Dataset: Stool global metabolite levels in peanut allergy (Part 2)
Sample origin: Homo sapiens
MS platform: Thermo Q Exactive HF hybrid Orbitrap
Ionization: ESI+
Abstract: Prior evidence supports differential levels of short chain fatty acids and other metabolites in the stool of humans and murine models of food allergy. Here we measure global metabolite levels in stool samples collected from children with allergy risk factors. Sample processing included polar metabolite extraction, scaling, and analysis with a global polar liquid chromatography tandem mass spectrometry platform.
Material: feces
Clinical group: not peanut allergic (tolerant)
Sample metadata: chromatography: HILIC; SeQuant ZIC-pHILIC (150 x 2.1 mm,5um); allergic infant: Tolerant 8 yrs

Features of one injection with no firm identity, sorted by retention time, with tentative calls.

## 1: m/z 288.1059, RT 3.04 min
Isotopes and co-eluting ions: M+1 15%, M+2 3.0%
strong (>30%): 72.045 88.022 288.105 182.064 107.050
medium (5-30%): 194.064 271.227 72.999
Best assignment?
Likely formula C16H17NO2S ([M+H]+, ion C16H18NO2S+). (p = 0.79).
Peak formulas, by exact mass: m/z 288.105 C16H18NO2S+ precursor; m/z 194.064 C10H12NOS+ loss of C6H6O; m/z 182.064 C9H12NOS+; m/z 107.050 C7H7O+; m/z 88.022 C3H6NS+; m/z 72.045 C3H6NO+
Candidates for C16H17NO2S [M+H]+, with the chance of each: CN(C)C(=S)Oc1ccc(Cc2ccccc2O)cc1 (in silico) 0.20; not listed 0.80

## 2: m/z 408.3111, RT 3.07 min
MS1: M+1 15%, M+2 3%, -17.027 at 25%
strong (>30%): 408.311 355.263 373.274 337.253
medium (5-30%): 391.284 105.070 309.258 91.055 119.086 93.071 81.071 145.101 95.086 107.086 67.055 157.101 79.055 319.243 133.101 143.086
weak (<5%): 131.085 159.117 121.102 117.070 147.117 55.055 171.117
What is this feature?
[M+NH4]+ of C24H38O4; a weak lead is 7alpha-hydroxy-3-oxo-5beta-cholan-24-oate, CC(CCC(=O)O)C1CCC2C3C(O)CC4CC(=O)CCC4(C)C3CCC12C or something close to it. (p = 0.65).
Peak formulas, by exact mass: m/z 408.311 C24H42NO4+ precursor; m/z 391.284 C24H39O4+ loss of NH3; m/z 373.274 C24H37O3+ loss of H2O + NH3; m/z 355.263 C24H35O2+ loss of 2 H2O + NH3; m/z 337.253 C24H33O+ loss of H9NO3; m/z 319.243 C24H31+ loss of H11NO4; m/z 309.258 C23H33+ loss of CH9NO4; m/z 159.117 C12H15+; m/z 157.101 C12H13+; m/z 145.101 C11H13+; m/z 143.086 C11H11+; m/z 133.101 C10H13+; m/z 131.085 C10H11+; m/z 121.102 C9H13+; m/z 119.086 C9H11+; m/z 107.086 C8H11+; m/z 105.070 C8H9+; m/z 95.086 C7H11+; m/z 93.071 C7H9+; m/z 91.055 C7H7+; m/z 81.071 C6H9+; m/z 79.055 C6H7+; m/z 67.055 C5H7+
Candidates for C24H38O4 [M+NH4]+, with the chance of each: Apocholic acid, CC(CCC(=O)O)C1CCC2=C3CCC4CC(O)CCC4(C)C3CC(O)C21C 0.30; 7alpha-hydroxy-3-oxo-5beta-cholan-24-oate, CC(CCC(=O)O)C1CCC2C3C(O)CC4CC(=O)CCC4(C)C3CCC12C 0.12; not listed 0.58

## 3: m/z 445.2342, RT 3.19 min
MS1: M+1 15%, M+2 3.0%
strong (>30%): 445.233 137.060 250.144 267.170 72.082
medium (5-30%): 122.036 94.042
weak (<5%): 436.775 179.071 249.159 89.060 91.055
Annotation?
[M+H]+ of C24H32N2O6; best candidate, uncertain: JBIR-94, COc1cc(CCC(=O)NCCCCNC(=O)CCc2ccc(O)c(OC)c2)ccc1O. (p = 0.68).
Peak formulas, by exact mass: m/z 445.233 C24H33N2O6+ precursor; m/z 267.170 C14H23N2O3+; m/z 250.144 C14H20NO3+; m/z 249.159 C14H21N2O2+; m/z 179.071 C10H11O3+; m/z 137.060 C8H9O2+; m/z 122.036 C7H6O2+•; m/z 72.082 C4H10N+
Candidates for C24H32N2O6 [M+H]+, with the chance of each: JBIR-94, COc1cc(CCC(=O)NCCCCNC(=O)CCc2ccc(O)c(OC)c2)ccc1O 0.68; not listed 0.32

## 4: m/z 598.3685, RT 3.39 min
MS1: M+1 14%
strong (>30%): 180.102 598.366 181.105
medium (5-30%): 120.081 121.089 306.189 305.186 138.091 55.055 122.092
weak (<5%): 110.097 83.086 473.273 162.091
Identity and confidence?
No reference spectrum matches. No confident formula. Low-mass fragments fit 120.081 C8H10N+, 55.055 C4H7+. Often a marker: 120.081 (phenylalanine immonium); isomers are possible.

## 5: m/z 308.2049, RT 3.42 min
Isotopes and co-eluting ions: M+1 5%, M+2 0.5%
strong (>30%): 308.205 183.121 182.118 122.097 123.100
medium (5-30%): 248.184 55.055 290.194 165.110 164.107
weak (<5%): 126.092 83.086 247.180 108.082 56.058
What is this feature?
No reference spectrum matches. No confident formula. Neutral losses: H2O to 290.194, C2H4O2 to 248.184. Low-mass fragments fit 122.097 C8H12N+, 55.055 C4H7+.

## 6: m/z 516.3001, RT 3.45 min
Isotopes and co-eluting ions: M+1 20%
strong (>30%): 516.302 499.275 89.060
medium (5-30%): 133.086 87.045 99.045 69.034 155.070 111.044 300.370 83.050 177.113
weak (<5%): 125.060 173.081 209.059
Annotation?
Likely formula C22H42O12 ([M+NH4]+, ion C22H46NO12+). (p = 0.88).
Peak formulas, by exact mass: m/z 516.302 C22H46NO12+ precursor; m/z 499.275 C22H43O12+ loss of NH3; m/z 177.113 C8H17O4+; m/z 155.070 C8H11O3+; m/z 133.086 C6H13O3+; m/z 125.060 C7H9O2+; m/z 111.044 C6H7O2+; m/z 99.045 C5H7O2+; m/z 89.060 C4H9O2+; m/z 87.045 C4H7O2+; m/z 83.050 C5H7O+; m/z 69.034 C4H5O+
Candidates for C22H42O12 [M+NH4]+, with the chance of each: OCCOCCOCCOCCOC1COC2C(OCCOCCOCCOCCO)COC12 0.35; O=C(CCCCC(=O)OCCOCCOCCOCCO)OCCOCCOCCOCCO 0.16; not listed 0.49

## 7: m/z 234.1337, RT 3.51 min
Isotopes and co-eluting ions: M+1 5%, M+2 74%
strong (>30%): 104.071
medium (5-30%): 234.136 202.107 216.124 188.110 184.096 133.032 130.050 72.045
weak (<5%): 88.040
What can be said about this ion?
[M+H]+ of C10H19NO5; best candidate, uncertain: Methyl pantothenate, COC(=O)CCNC(=O)C(O)C(C)(C)CO. (p = 0.62).
Peak formulas, by exact mass: m/z 234.136 C10H20NO5+ precursor; m/z 216.124 C10H18NO4+ loss of H2O; m/z 202.107 C9H16NO4+ loss of CH4O; m/z 184.096 C9H14NO3+ loss of CH6O2; m/z 130.050 C5H8NO3+; m/z 104.071 C4H10NO2+; m/z 72.045 C3H6NO+
Candidates for C10H19NO5 [M+H]+, with the chance of each: Methyl pantothenate, COC(=O)CCNC(=O)C(O)C(C)(C)CO 0.62; not listed 0.38

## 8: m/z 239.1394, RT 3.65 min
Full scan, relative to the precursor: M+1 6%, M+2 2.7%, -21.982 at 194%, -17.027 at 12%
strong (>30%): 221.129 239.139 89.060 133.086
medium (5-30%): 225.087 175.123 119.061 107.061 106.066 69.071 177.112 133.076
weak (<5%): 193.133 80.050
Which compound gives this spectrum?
Tentative composition C12H19N2O3+. (p = 0.87).
Peak formulas, by exact mass: m/z 239.139 C12H19N2O3+ precursor; m/z 221.129 C12H17N2O2+ loss of H2O; m/z 175.123 C11H15N2+ loss of CH2O2 + H2O; m/z 133.076 C8H9N2+; m/z 119.061 C7H7N2+; m/z 107.061 C6H7N2+; m/z 106.066 C7H8N+; m/z 69.071 C5H9+

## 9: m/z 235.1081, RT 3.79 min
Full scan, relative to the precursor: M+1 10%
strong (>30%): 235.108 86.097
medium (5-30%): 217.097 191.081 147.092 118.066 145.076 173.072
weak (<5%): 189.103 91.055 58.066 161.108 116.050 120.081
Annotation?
Tentative composition C12H15N2O3+. This spectrum alone may not be enough to confirm it. (p = 0.82).
Peak formulas, by exact mass: m/z 235.108 C12H15N2O3+ precursor; m/z 217.097 C12H13N2O2+ loss of H2O; m/z 191.081 C10H11N2O2+ loss of C2H4O; m/z 189.103 C11H13N2O+ loss of CH2O2; m/z 173.072 C10H9N2O+ loss of C2H6O2; m/z 161.108 C10H13N2+ loss of C2H2O3; m/z 147.092 C9H11N2+ loss of C3H4O3; m/z 145.076 C9H9N2+ loss of C3H6O3; m/z 120.081 C8H10N+; m/z 118.066 C8H8N+; m/z 116.050 C8H6N+; m/z 91.055 C7H7+; m/z 58.066 C3H8N+
Candidates for C12H14N2O3 [M+H]+, with the chance of each: 4-(2-hydroxyethyl)-6,7-dimethyl-1H-quinoxaline-2,3-dione, Cc1cc2[nH]c(=O)c(=O)n(CCO)c2cc1C 0.42; not listed 0.58

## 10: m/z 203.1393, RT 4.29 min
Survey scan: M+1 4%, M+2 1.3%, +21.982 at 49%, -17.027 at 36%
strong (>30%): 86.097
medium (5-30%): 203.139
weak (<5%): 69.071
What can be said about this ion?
Tentative composition C9H19N2O3+. (p = 0.84).
Peak formulas, by exact mass: m/z 203.139 C9H19N2O3+ precursor; m/z 86.097 C5H12N+; m/z 69.071 C5H9+
Candidates for C9H18N2O3 [M+H]+, with the chance of each: Leu-ala, CC(C)CC(N)C(=O)NC(C)C(=O)O 0.18; H-ile-ala-oh, CCC(C)C(N)C(=O)NC(C)C(=O)O 0.04; Ala-Ile, CCC(C)C(NC(=O)C(C)N)C(=O)O 0.04; Ala-Leu, CC(C)CC(NC(=O)C(C)N)C(=O)O 0.03; not listed 0.71

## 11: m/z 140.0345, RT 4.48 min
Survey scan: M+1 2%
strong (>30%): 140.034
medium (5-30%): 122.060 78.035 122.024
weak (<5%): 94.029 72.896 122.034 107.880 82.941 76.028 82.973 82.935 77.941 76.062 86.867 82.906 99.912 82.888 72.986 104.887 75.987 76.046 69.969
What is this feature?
The ion is C6H6NO3+.

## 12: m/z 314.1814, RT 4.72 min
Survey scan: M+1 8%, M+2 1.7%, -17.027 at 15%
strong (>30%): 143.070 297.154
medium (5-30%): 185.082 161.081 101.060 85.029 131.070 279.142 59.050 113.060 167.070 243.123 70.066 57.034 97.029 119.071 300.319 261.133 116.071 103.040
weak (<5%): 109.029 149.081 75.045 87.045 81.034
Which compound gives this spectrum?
Tentative composition C12H28NO8+. A better scan would help confirm this. (p = 0.75).
Peak formulas, by exact mass: m/z 297.154 C12H25O8+ loss of NH3; m/z 261.133 C12H21O6+ loss of 2 H2O + NH3; m/z 243.123 C12H19O5+ loss of H9NO3; m/z 185.082 C9H13O4+; m/z 167.070 C9H11O3+; m/z 161.081 C7H13O4+; m/z 143.070 C7H11O3+; m/z 131.070 C6H11O3+; m/z 119.071 C5H11O3+; m/z 113.060 C6H9O2+; m/z 103.040 C4H7O3+; m/z 101.060 C5H9O2+; m/z 97.029 C5H5O2+; m/z 85.029 C4H5O2+; m/z 59.050 C3H7O+; m/z 57.034 C3H5O+

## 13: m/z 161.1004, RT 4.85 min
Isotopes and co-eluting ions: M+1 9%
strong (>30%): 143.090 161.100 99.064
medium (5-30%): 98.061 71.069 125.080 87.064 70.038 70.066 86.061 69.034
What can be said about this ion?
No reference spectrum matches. No confident formula. Neutral losses: H2O to 143.090.

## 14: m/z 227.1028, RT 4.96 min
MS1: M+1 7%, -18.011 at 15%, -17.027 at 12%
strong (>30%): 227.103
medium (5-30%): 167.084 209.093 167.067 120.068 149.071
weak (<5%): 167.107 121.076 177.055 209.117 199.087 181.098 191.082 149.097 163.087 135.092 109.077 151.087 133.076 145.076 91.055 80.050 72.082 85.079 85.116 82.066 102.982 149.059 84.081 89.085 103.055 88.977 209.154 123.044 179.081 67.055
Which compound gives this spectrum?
Tentative composition C10H15N2O4+. Another ion of the same compound would help confirm this. (p = 0.82).
Peak formulas, by exact mass: m/z 227.103 C10H15N2O4+ precursor; m/z 209.093 C10H13N2O3+ loss of H2O; m/z 191.082 C10H11N2O2+ loss of 2 H2O; m/z 181.098 C9H13N2O2+ loss of CH2O2; m/z 179.081 C9H11N2O2+ loss of CH4O2; m/z 163.087 C9H11N2O+ loss of CH2O2 + H2O; m/z 151.087 C8H11N2O+ loss of C2H4O3; m/z 149.071 C8H9N2O+ loss of C2H6O3; m/z 149.059 C9H9O2+ loss of CH6N2O2; m/z 145.076 C9H9N2+ loss of CH6O4; m/z 135.092 C8H11N2+ loss of C2H4O4; m/z 133.076 C8H9N2+ loss of C2H6O4; m/z 123.044 C7H7O2+; m/z 121.076 C7H9N2+; m/z 120.068 C7H8N2+•; m/z 109.077 C6H9N2+; m/z 103.055 C8H7+; m/z 91.055 C7H7+; m/z 84.081 C5H10N+; m/z 82.066 C5H8N+; m/z 80.050 C5H6N+; m/z 72.082 C4H10N+; m/z 67.055 C5H7+

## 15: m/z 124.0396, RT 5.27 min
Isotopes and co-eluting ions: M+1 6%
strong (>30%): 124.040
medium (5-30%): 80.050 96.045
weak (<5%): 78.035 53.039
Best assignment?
Likely nicotinic acid, O=C(O)c1cccnc1 (C6H5NO2, [M+H]+). Likely class: Pyridines and derivatives. (p = 0.88).
Peak formulas, by exact mass: m/z 124.040 C6H6NO2+ precursor; m/z 96.045 C5H6NO+ loss of CO; m/z 80.050 C5H6N+ loss of CO2; m/z 78.035 C5H4N+ loss of CH2O2; m/z 53.039 C4H5+ loss of C2HNO2
Candidates for C6H5NO2 [M+H]+, with the chance of each: nicotinic acid, O=C(O)c1cccnc1 0.88; not listed 0.12

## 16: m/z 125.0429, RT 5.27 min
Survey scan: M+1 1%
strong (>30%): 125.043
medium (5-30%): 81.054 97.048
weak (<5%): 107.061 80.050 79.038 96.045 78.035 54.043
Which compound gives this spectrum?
The ion is C6H6NO2+. What was isolated is the M+1 isotope of that ion.
